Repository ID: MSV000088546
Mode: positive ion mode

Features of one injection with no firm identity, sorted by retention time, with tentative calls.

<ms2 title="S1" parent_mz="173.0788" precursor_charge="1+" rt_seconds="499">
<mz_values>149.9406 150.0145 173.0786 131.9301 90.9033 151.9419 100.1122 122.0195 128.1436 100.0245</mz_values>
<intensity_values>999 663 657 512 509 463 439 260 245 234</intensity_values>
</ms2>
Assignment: Best ion formula, uncertain: C6H14NaO4+. This spectrum alone may not be enough to confirm it. Much of the strong signal is not assigned to this ion.

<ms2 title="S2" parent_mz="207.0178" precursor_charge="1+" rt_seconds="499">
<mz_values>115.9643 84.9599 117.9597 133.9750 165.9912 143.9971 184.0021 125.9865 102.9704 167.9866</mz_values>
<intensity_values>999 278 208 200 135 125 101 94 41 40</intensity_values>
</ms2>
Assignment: Reads as inorganic or metal-containing ion.

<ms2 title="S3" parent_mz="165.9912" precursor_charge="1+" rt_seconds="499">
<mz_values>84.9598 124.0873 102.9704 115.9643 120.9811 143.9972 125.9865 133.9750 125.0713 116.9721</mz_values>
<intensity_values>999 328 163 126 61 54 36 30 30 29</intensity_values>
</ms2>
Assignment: Reads as inorganic or metal-containing ion. This scan alone may not settle the call.

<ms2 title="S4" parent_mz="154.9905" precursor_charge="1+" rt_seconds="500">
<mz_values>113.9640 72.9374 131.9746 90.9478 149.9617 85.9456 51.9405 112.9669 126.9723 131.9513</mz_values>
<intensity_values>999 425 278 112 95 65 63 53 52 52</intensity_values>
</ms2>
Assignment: Reads as inorganic or metal-containing ion.

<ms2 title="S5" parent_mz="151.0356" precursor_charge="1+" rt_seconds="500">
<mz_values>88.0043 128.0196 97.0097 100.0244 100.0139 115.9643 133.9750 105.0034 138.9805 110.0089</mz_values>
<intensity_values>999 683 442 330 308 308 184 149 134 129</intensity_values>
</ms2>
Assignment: Likely magnesium adduct ion: MgC5H7N2O2+. This scan alone may not settle the call.

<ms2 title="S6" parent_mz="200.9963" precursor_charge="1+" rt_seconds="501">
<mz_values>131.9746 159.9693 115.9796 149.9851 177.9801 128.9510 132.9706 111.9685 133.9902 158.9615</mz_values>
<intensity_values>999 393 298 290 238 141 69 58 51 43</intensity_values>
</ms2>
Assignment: Reads as inorganic or metal-containing ion.

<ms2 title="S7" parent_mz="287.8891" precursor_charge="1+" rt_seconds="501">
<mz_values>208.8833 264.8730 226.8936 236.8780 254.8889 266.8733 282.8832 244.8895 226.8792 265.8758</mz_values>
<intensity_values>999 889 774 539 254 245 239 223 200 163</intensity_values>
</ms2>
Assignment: Reads as inorganic or metal-containing ion.

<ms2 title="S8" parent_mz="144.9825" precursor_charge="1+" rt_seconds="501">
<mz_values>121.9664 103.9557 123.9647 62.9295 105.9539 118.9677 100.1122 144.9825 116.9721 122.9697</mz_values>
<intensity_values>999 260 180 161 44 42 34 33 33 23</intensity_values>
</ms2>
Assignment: Reads as inorganic or metal-containing ion.
